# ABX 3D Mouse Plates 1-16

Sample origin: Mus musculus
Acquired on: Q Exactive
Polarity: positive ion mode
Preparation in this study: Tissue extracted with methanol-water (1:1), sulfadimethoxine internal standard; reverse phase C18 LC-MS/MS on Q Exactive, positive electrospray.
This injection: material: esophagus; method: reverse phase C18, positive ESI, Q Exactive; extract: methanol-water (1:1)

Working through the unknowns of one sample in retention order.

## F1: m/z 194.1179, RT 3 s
58.0657|20 [C3H8N+]
107.0494|4 [C7H7O+ (loss of C4H9NO)]
135.0442|65 [C8H7O2+ (loss of C3H9N)]
170.9141|5
188.9247|14
194.1178|100 [precursor]
ID: [M]+ of C11H16NO2; a weak lead is (4-carboxyphenyl)methyl-trimethylazanium, C[N+](C)(C)Cc1ccc(C(=O)O)cc1 or something close to it. Class: Benzene and substituted derivatives.
Ranked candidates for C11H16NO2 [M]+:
(4-carboxyphenyl)methyl-trimethylazanium, C[N+](C)(C)Cc1ccc(C(=O)O)cc1, p=0.39
(3-carboxyphenyl)methyl-trimethylazanium, C[N+](C)(C)Cc1cccc(C(=O)O)c1, p=0.03
not listed, p=0.58

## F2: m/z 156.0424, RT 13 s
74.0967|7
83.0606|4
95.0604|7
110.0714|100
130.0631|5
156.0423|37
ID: Reads as inorganic or metal-containing ion. This scan alone may not settle the call.

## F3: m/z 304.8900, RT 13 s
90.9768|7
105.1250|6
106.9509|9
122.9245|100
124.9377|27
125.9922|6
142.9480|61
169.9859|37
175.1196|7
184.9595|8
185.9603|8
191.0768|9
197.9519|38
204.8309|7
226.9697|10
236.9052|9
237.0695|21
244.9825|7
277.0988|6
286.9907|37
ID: Reads as inorganic or metal-containing ion.

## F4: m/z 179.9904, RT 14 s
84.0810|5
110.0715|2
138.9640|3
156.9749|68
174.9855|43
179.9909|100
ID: Reads as inorganic or metal-containing ion.

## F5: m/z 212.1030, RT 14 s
96.0683|15
109.0761|100 [C6H9N2+]
124.0869|4
126.1029|9 [C6H12N3+ (loss of C3H2O3)]
153.0660|19 [C7H9N2O2+ (*C(Cc1cncn1C)C(=O)O)]
166.0977|6 [C8H12N3O+ (loss of CH2O2)]
168.1133|16 [C8H14N3O+ (loss of CO2)]
170.0926|17 [C7H12N3O2+ (loss of C2H2O)]
194.0927|8 [C9H12N3O2+ (loss of H2O)]
212.1032|89 [precursor]
ID: Likely N-Acetyl-3-methylhistidine, CC(=O)NC(Cc1cncn1C)C(=O)O (C9H13N3O3, [M+H]+). Class: Carboxylic acids and derivatives.
Ranked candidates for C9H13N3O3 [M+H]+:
N-Acetyl-3-methylhistidine, CC(=O)NC(Cc1cncn1C)C(=O)O, p=0.71
N-Acetyl-1-methyl-histidine, CC(=O)NC(Cc1cn(C)cn1)C(=O)O, p=0.07
not listed, p=0.22

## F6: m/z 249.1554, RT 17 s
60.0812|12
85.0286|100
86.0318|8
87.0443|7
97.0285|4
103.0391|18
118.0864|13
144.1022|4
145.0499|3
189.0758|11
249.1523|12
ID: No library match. Candidate ion formulas, none certain: C9H21N4O4+ 0.75. If right, neutral C9H20N4O4, [M+H]+. Under C9H21N4O4+: peaks explained: 144.1022 C7H14NO2+, 118.0864 C5H12NO2+, 103.0391 C4H7O3+, 87.0443 C4H7O2+, 85.0286 C4H5O2+, 60.0812 C3H10N+.

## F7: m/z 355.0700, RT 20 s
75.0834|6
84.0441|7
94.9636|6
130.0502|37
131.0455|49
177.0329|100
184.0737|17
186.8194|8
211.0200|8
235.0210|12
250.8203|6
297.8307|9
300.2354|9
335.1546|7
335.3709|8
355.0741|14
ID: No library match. No formula scored well. Low-mass fragments fit 130.0502 C5H8NO3+, 84.0441 C4H6NO+.

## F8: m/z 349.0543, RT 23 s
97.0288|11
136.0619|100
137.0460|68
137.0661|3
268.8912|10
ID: The ion is C10H14N4O8P+. This ion alone may not settle the call.

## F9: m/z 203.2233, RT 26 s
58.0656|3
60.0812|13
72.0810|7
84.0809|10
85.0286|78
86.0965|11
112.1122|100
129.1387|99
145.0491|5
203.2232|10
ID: [M+H]+ of C10H26N4: Spermine, NCCCNCCCCNCCCN. Some main peaks are unassigned, so the spectrum may be mixed.

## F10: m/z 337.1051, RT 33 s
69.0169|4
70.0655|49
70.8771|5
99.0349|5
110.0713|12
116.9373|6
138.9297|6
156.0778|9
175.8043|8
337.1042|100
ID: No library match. No formula scored well. Low-mass fragments fit 110.0713 C5H8N3+, 70.0655 C4H8N+. Commonly read as 110.0713 (histidine immonium), 70.0655 (proline immonium), though other structures fit.

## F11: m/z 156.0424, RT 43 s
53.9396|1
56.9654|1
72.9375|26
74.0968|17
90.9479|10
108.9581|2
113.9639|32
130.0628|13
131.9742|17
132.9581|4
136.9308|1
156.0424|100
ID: Reads as inorganic or metal-containing ion. This scan alone may not settle the call.

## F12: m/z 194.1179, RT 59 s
58.0656|17 [C3H8N+]
107.0489|4 [C7H7O+ (loss of C4H9NO)]
135.0441|68 [C8H7O2+ (loss of C3H9N)]
170.9141|14
188.9249|42
194.1177|100 [precursor]
ID: [M]+ of C11H16NO2; a weak lead is (4-carboxyphenyl)methyl-trimethylazanium, C[N+](C)(C)Cc1ccc(C(=O)O)cc1 or something close to it. Class: Benzene and substituted derivatives.
Ranked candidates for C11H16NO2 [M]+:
(4-carboxyphenyl)methyl-trimethylazanium, C[N+](C)(C)Cc1ccc(C(=O)O)cc1, p=0.43
(3-carboxyphenyl)methyl-trimethylazanium, C[N+](C)(C)Cc1cccc(C(=O)O)c1, p=0.03
not listed, p=0.54

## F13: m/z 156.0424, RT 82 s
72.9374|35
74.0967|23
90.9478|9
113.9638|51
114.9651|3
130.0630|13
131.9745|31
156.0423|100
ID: Reads as inorganic or metal-containing ion. This scan alone may not settle the call.

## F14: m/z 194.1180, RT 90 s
58.0656|18 [C3H8N+]
107.0490|3 [C7H7O+ (loss of C4H9NO)]
135.0442|66 [C8H7O2+ (loss of C3H9N)]
170.9143|8
188.9248|31
194.1177|100 [precursor]
ID: [M]+ of C11H16NO2; a weak lead is (4-carboxyphenyl)methyl-trimethylazanium, C[N+](C)(C)Cc1ccc(C(=O)O)cc1 or something close to it. Class: Benzene and substituted derivatives.
Ranked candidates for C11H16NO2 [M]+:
(4-carboxyphenyl)methyl-trimethylazanium, C[N+](C)(C)Cc1ccc(C(=O)O)cc1, p=0.43
(3-carboxyphenyl)methyl-trimethylazanium, C[N+](C)(C)Cc1cccc(C(=O)O)c1, p=0.03
not listed, p=0.54

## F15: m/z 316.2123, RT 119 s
62.0605|4
81.0701|8 [C6H9+]
102.0915|100 [C5H12NO+]
123.1170|20 [C9H15+]
316.2123|35 [precursor]
ID: C16H30NO5+; most likely C16H29NO5 as [M+H]+. No structure assigned. Class: Fatty Acyls.
Ranked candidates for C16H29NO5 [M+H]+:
COC(=O)CCC(=O)OCCN1C(C)(C)CC(O)CC1(C)C, p=0.11
CC1(C)CC(OC(=O)CCCC(=O)O)CC(C)(C)N1CCO (in silico), p=0.03
COC(=O)CCC(=O)OC1CC(C)(C)N(CCO)C(C)(C)C1 (in silico), p=0.03
not listed, p=0.83

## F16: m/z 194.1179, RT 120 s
58.0656|21 [C3H8N+]
107.0491|3 [C7H7O+ (loss of C4H9NO)]
135.0442|66 [C8H7O2+ (loss of C3H9N)]
136.0478|3
170.9141|5
188.9247|18
194.1177|100 [precursor]
ID: [M]+ of C11H16NO2; a weak lead is (4-carboxyphenyl)methyl-trimethylazanium, C[N+](C)(C)Cc1ccc(C(=O)O)cc1 or something close to it. Class: Benzene and substituted derivatives.
Ranked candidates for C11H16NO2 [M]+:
(4-carboxyphenyl)methyl-trimethylazanium, C[N+](C)(C)Cc1ccc(C(=O)O)cc1, p=0.43
(3-carboxyphenyl)methyl-trimethylazanium, C[N+](C)(C)Cc1cccc(C(=O)O)c1, p=0.03
not listed, p=0.54
